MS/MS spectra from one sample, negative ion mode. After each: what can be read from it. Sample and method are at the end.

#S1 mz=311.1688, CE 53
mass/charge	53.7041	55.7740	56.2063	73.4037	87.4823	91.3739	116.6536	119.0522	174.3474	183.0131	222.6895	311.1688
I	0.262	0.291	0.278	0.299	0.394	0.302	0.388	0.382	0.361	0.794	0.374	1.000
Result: C17H27O3S-; most likely C17H28O3S as [M-H]-. No structure assigned. Some main peaks are unassigned, so the spectrum may be mixed. RT = 1939 s

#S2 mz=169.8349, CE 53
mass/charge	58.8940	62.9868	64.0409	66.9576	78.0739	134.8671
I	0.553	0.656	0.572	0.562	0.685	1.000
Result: Reads as inorganic or metal-containing ion. Confidence 0.65. RT = 1946 s

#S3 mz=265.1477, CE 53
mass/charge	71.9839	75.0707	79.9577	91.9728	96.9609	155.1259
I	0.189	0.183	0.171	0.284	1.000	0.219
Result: C12H25O4S-; most likely C12H26O4S as [M-H]-. No structure assigned. Confidence 0.71. RT = 1953 s.
Assigned peaks: m/z 96.9609 HO4S-
Structure candidates for C12H26O4S [M-H]-, most likely first: Dodecyl sulfate, CCCCCCCCCCCCOS(=O)(=O)O 47% | not listed 53%

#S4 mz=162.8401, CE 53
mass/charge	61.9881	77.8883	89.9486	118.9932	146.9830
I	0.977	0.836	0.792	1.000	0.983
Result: Reads as inorganic or metal-containing ion. Confidence 0.65. The spectrum may be mixed. RT = 1974 s

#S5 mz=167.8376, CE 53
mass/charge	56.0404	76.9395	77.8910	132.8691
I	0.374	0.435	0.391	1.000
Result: Reads as inorganic or metal-containing ion. Confidence 0.65. RT = 1967 s

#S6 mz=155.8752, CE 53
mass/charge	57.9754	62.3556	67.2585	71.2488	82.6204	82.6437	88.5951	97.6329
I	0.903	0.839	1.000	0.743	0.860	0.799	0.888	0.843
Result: Reads as inorganic or metal-containing ion. This scan alone may not settle the call. Confidence 0.78. RT = 1964 s

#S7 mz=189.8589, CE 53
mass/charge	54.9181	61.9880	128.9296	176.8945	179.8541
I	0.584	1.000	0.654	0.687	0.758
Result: Reads as inorganic or metal-containing ion. Confidence 0.65. RT = 1931 s

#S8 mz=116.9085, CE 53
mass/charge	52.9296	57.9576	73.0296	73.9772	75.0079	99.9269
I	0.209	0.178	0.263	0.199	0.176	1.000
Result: Reads as inorganic or metal-containing ion. Confidence 0.65. The spectrum may be mixed. RT = 1970 s

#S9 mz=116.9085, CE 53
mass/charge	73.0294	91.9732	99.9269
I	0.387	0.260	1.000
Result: Reads as inorganic or metal-containing ion. This scan alone may not settle the call. Confidence 0.78. The spectrum may be mixed. RT = 1945 s

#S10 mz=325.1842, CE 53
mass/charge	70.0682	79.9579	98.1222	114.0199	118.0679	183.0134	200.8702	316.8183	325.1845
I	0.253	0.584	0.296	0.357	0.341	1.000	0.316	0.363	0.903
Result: Composition C18H29O3S-; not identified further. This scan alone may not settle the call. RT = 1978 s

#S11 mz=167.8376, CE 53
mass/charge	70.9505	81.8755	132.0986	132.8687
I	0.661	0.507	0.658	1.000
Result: Reads as inorganic or metal-containing ion. Confidence 0.65. RT = 1942 s

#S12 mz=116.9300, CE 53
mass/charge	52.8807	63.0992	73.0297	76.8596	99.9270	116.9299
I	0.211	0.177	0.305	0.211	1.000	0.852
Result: Reads as inorganic or metal-containing ion. This scan alone may not settle the call. Confidence 0.78. The spectrum may be mixed. RT = 1941 s

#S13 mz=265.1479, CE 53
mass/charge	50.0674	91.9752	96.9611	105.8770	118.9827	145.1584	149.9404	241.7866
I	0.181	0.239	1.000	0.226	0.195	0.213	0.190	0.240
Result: Tentative composition C12H25O4S-. This scan alone may not settle the call. Some main peaks are unassigned, so the spectrum may be mixed. RT = 1978 s

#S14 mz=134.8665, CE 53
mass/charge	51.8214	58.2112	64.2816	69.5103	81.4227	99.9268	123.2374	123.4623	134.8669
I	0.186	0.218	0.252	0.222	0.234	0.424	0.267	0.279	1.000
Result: Reads as inorganic or metal-containing ion. This scan alone may not settle the call. Confidence 0.63. The spectrum may be mixed. RT = 1938 s

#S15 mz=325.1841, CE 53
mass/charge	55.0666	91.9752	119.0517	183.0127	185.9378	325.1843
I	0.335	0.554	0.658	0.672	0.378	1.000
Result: Tentative composition C18H29O3S-. This scan alone may not settle the call. RT = 1952 s

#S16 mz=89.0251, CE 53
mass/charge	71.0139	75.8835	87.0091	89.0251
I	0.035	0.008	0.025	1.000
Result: C3H5O3-; most likely C3H6O3 as [M-H]-. No structure assigned. Confidence 0.72. RT = 1945 s.
Assigned peaks: m/z 71.0139 C3H3O2- (H2O lost) | m/z 89.0251 C3H5O3- (precursor)
Structure candidates for C3H6O3 [M-H]-, most likely first: Dihydroxyacetone, O=C(CO)CO 5% | Lactic acid, CC(O)C(=O)O 5% | 1,1-dihydroxypropan-2-one, CC(=O)C(O)O 3% | not listed 87%

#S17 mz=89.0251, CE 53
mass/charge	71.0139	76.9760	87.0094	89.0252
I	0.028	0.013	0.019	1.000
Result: C3H5O3-; most likely C3H6O3 as [M-H]-. No structure assigned. RT = 1970 s

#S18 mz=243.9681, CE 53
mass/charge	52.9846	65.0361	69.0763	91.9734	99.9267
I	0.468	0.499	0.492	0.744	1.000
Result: Reads as inorganic or metal-containing ion. Confidence 0.65. RT = 1960 s

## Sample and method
Organism: Rattus norvegicus
Mass spectrometer: Thermo Q Exactive Orbitrap
Treatment: fluoxetine
Dose: 15 mg/kg/day
Health: control (group housed)
Time: 3 weeks treatment
Material: serum
Sample: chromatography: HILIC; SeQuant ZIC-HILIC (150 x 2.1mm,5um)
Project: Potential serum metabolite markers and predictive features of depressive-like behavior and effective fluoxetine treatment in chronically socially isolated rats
